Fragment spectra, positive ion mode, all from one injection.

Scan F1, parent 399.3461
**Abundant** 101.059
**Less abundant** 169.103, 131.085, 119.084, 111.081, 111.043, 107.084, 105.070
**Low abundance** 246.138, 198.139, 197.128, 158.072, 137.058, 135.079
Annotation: Fragment formulas: 111.043 C6H7O2+, 101.059 C5H9O2+. Best ion formula, uncertain: C24H47O4+. Likely class: Fatty Acyls. Confidence 0.87. Eluted at 8.8 min.

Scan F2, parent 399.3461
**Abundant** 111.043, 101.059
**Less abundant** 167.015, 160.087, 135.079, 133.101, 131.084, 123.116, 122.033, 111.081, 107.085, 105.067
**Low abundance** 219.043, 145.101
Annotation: Fragments: 111.043 C6H7O2+, 107.085 C8H11+, 101.059 C5H9O2+. C24H47O4+; most likely C24H46O4 as [M+H]+. No structure assigned. Likely class: Fatty Acyls. Confidence 0.80. Eluted at 8.8 min.

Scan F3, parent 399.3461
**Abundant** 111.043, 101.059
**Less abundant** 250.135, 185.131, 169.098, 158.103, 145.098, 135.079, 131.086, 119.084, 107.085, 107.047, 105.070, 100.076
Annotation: Main product ions: 135.079 C9H11O+, 111.043 C6H7O2+, 101.059 C5H9O2+. C24H47O4+; most likely C24H46O4 as [M+H]+. No structure assigned. Likely class: Fatty Acyls. Confidence 0.81. Eluted at 8.8 min.

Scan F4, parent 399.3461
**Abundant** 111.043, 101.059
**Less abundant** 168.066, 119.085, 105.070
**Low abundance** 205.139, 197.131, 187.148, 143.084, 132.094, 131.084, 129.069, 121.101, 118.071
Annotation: Assigned ions: 111.043 C6H7O2+, 101.059 C5H9O2+. C24H47O4+; most likely C24H46O4 as [M+H]+. No structure assigned. Likely class: Fatty Acyls. Confidence 0.78. Eluted at 8.8 min.

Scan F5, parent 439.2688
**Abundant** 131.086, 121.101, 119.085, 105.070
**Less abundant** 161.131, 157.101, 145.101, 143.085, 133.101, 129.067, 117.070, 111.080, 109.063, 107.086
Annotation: Best ion formula, uncertain: C24H39O7+. This ion alone may not settle the call. Confidence 0.74. Eluted at 8.8 min.

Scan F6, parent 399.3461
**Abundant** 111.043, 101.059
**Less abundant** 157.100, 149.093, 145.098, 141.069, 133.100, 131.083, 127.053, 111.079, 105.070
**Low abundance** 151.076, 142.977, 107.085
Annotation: Fragment formulas: 157.100 C12H13+, 111.043 C6H7O2+, 105.070 C8H9+, 101.059 C5H9O2+. C24H47O4+; most likely C24H46O4 as [M+H]+. No structure assigned. Likely class: Fatty Acyls. Confidence 0.79. Eluted at 8.8 min.

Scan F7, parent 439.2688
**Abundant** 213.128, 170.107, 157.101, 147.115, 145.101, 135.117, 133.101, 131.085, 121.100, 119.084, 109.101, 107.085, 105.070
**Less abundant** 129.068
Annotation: Small ions: 109.101 C8H13+, 107.085 C8H11+, 105.070 C8H9+. Eluted at 8.9 min.

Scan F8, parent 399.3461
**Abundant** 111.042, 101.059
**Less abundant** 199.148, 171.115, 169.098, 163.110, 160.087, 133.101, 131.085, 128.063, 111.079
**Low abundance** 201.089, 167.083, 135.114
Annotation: Fragment formulas: 199.148 C15H19+, 163.110 C11H15O+, 131.085 C10H11+, 101.059 C5H9O2+. Best ion formula, uncertain: C24H47O4+. Likely class: Fatty Acyls. Confidence 0.85. Eluted at 8.9 min.
Possible structures for C24H46O4 [M+H]+ (probability): bis(7-methyloctyl) hexanedioate, CC(C)CCCCCCOC(=O)CCCCC(=O)OCCCCCCC(C)C, p=0.11; 6-octadecoxy-6-oxohexanoic acid, CCCCCCCCCCCCCCCCCCOC(=O)CCCCC(=O)O, p=0.05; dinonyl hexanedioate, CCCCCCCCCOC(=O)CCCCC(=O)OCCCCCCCCC, p=0.05; not listed, p=0.79

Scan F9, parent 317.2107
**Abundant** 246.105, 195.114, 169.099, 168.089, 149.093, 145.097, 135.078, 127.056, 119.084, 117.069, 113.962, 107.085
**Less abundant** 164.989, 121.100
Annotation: Assigned ions: 119.084 C9H11+, 117.069 C9H9+, 107.085 C8H11+. C20H29O3+; most likely C20H28O3 as [M+H]+. No structure assigned. Some main peaks are unassigned, so the spectrum may be mixed. Eluted at 8.9 min.

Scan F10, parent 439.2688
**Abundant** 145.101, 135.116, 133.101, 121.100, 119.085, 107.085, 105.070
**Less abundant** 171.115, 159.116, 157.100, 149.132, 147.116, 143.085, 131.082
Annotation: Best ion formula, uncertain: C24H39O7+. This ion alone may not settle the call. Confidence 0.66. Eluted at 8.9 min.

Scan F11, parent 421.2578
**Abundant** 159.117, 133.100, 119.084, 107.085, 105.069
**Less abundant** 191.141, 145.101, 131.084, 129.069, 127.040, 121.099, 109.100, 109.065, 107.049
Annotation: Fragment formulas: 119.084 C9H11+, 105.069 C8H9+. Best ion formula, uncertain: C24H37O6+. Confidence 0.90. Eluted at 8.9 min.

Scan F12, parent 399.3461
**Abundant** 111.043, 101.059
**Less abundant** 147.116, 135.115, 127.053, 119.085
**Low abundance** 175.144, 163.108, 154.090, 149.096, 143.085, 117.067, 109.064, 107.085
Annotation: Assigned ions: 149.096 C10H13O+, 147.116 C11H15+, 119.085 C9H11+, 111.043 C6H7O2+, 109.064 C7H9O+, 101.059 C5H9O2+. C24H47O4+; most likely C24H46O4 as [M+H]+. No structure assigned. Likely class: Fatty Acyls. Confidence 0.78. Eluted at 8.9 min.

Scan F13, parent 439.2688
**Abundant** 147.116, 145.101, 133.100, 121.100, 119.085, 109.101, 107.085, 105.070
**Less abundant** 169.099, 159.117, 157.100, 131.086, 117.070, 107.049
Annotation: Best ion formula, uncertain: C24H39O7+. This ion alone may not settle the call. Confidence 0.66. Eluted at 8.9 min.

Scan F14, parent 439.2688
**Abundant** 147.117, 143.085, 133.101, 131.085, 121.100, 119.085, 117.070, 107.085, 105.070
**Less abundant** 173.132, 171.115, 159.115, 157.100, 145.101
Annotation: Best ion formula, uncertain: C24H39O7+. This ion alone may not settle the call. Confidence 0.64. Eluted at 8.9 min.

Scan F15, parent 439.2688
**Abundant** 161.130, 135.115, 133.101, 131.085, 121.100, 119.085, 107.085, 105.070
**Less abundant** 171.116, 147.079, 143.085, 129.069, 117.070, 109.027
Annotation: Best ion formula, uncertain: C24H39O7+. This ion alone may not settle the call. Confidence 0.75. Eluted at 8.9 min.

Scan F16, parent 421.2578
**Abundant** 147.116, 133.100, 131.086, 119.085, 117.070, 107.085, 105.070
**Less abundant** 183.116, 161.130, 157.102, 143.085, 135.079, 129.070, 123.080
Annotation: Fragments: 147.116 C11H15+, 143.085 C11H11+, 131.086 C10H11+, 119.085 C9H11+, 107.085 C8H11+, 105.070 C8H9+. Best ion formula, uncertain: C24H37O6+. Confidence 0.89. Eluted at 8.9 min.

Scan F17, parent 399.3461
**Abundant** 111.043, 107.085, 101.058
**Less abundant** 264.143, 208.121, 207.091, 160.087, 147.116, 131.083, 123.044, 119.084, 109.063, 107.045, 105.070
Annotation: Main product ions: 111.043 C6H7O2+, 107.085 C8H11+, 105.070 C8H9+, 101.058 C5H9O2+. C24H47O4+; most likely C24H46O4 as [M+H]+. No structure assigned. Likely class: Fatty Acyls. Confidence 0.80. Eluted at 9.0 min.
Possible structures for C24H46O4 [M+H]+ (probability): bis(7-methyloctyl) hexanedioate, CC(C)CCCCCCOC(=O)CCCCC(=O)OCCCCCCC(C)C, p=0.09; 6-octadecoxy-6-oxohexanoic acid, CCCCCCCCCCCCCCCCCCOC(=O)CCCCC(=O)O, p=0.04; not listed, p=0.87

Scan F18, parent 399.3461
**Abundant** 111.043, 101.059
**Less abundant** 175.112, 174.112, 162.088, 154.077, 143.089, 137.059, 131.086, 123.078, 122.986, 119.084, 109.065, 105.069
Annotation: Assigned ions: 111.043 C6H7O2+, 101.059 C5H9O2+. C24H47O4+; most likely C24H46O4 as [M+H]+. No structure assigned. Likely class: Fatty Acyls. Confidence 0.79. Eluted at 9.0 min.

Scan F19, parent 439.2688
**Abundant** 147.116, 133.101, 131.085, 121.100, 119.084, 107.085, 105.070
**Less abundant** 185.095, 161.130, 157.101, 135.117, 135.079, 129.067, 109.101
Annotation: Best ion formula, uncertain: C24H39O7+. This ion alone may not settle the call. Confidence 0.63. Eluted at 9.0 min.

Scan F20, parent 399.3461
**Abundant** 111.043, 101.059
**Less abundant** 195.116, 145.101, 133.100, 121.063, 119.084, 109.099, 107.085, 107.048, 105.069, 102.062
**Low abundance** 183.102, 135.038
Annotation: Peaks explained: 111.043 C6H7O2+, 107.085 C8H11+, 105.069 C8H9+, 101.059 C5H9O2+. C24H47O4+; most likely C24H46O4 as [M+H]+. No structure assigned. Likely class: Fatty Acyls. Confidence 0.81. Eluted at 9.0 min.

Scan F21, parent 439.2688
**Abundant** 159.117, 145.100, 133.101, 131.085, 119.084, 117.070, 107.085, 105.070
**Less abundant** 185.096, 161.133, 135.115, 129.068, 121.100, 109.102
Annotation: Best ion formula, uncertain: C24H39O7+. This ion alone may not settle the call. Confidence 0.70. Eluted at 9.0 min.

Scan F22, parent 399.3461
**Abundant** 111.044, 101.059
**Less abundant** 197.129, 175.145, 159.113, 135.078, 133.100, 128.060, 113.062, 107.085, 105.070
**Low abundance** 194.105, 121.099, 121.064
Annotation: Fragment formulas: 121.064 C8H9O+, 111.044 C6H7O2+, 107.085 C8H11+, 105.070 C8H9+, 101.059 C5H9O2+. C24H47O4+; most likely C24H46O4 as [M+H]+. No structure assigned. Likely class: Fatty Acyls. Confidence 0.79. Eluted at 9.1 min.

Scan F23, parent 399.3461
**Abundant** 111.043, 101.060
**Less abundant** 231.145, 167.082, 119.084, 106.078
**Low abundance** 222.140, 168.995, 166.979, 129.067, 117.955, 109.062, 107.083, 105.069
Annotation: Fragment formulas: 119.084 C9H11+, 111.043 C6H7O2+, 101.060 C5H9O2+. C24H47O4+; most likely C24H46O4 as [M+H]+. No structure assigned. Likely class: Fatty Acyls. Confidence 0.80. Eluted at 9.1 min.
Possible structures for C24H46O4 [M+H]+ (probability): bis(7-methyloctyl) hexanedioate, CC(C)CCCCCCOC(=O)CCCCC(=O)OCCCCCCC(C)C, p=0.18; dinonyl hexanedioate, CCCCCCCCCOC(=O)CCCCC(=O)OCCCCCCCCC, p=0.06; 6-octadecoxy-6-oxohexanoic acid, CCCCCCCCCCCCCCCCCCOC(=O)CCCCC(=O)O, p=0.05; dinonan-5-yl hexanedioate, CCCCC(CCCC)OC(=O)CCCCC(=O)OC(CCCC)CCCC, p=0.04; 6-O-decyl 1-O-octyl hexanedioate, CCCCCCCCCCOC(=O)CCCCC(=O)OCCCCCCCC, p=0.04; not listed, p=0.63

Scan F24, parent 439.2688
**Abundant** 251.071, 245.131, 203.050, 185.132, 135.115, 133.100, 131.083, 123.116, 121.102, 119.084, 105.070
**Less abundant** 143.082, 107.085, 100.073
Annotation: Main product ions: 119.084 C9H11+, 105.070 C8H9+. Best ion formula, uncertain: C24H39O7+. Eluted at 9.1 min.

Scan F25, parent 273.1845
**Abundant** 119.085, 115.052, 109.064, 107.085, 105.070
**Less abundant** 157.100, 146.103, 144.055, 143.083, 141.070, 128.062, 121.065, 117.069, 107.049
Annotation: Best ion formula, uncertain: C18H25O2+. A better scan would help confirm this. Confidence 0.78. Eluted at 9.1 min.

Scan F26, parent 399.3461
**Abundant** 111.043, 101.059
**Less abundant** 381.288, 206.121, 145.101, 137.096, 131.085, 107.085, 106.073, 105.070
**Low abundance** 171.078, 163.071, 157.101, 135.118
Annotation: Main product ions: 111.043 C6H7O2+, 101.059 C5H9O2+. C24H47O4+; most likely C24H46O4 as [M+H]+. No structure assigned. Likely class: Fatty Acyls. Confidence 0.80. Eluted at 9.1 min.
Possible structures for C24H46O4 [M+H]+ (probability): bis(7-methyloctyl) hexanedioate, CC(C)CCCCCCOC(=O)CCCCC(=O)OCCCCCCC(C)C, p=0.13; 6-octadecoxy-6-oxohexanoic acid, CCCCCCCCCCCCCCCCCCOC(=O)CCCCC(=O)O, p=0.05; dinonyl hexanedioate, CCCCCCCCCOC(=O)CCCCC(=O)OCCCCCCCCC, p=0.04; not listed, p=0.78

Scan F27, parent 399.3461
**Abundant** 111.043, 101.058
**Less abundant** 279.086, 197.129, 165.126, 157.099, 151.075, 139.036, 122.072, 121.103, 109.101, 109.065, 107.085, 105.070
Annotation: Main product ions: 111.043 C6H7O2+, 105.070 C8H9+, 101.058 C5H9O2+. C24H47O4+; most likely C24H46O4 as [M+H]+. No structure assigned. Likely class: Fatty Acyls. Confidence 0.74. Eluted at 9.1 min.

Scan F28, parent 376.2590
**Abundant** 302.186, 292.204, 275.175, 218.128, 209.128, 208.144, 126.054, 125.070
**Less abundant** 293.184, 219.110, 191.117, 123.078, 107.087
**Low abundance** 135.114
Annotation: Fragment formulas: 275.175 C16H23N2O2+, 209.128 C11H17N2O2+, 125.070 C6H9N2O+. [M+H]+ of C21H33N3O3; best candidate, uncertain: CC(C)(C)C(=O)Nc1cc(NC(=O)C(C)(C)C)cc(NC(=O)C(C)(C)C)c1. Likely class: Benzene and substituted derivatives. Confidence 0.68. Eluted at 9.1 min.
Possible structures for C21H33N3O3 [M+H]+ (probability): CC(C)(C)C(=O)Nc1cc(NC(=O)C(C)(C)C)cc(NC(=O)C(C)(C)C)c1, p=0.68; not listed, p=0.32

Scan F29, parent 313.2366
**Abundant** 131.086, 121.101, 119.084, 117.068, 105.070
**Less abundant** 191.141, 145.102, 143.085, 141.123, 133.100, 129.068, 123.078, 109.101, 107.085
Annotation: Fragments: 131.086 C10H11+, 105.070 C8H9+. C18H33O4+; most likely C18H32O4 as [M+H]+. No structure assigned. Confidence 0.73. Eluted at 9.1 min.

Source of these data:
Organism or sample type: Oldenlandia diffusa
MS platform: 6545 Q-TOF LC/MS
Study design: Herbal medicine extract of Oldenlandia diffusa (BHSSC) was prepared with 50% ethanol and profiled by LC-Q-TOF in positive ion mode. Five replicate data-dependent acquisition runs are provided with no comparison groups.
Preparation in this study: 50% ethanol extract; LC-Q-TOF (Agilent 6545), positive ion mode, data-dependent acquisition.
Sample: extract: 50% ethanol; material: herbal medicine (traditional Chinese medicine) extract
Data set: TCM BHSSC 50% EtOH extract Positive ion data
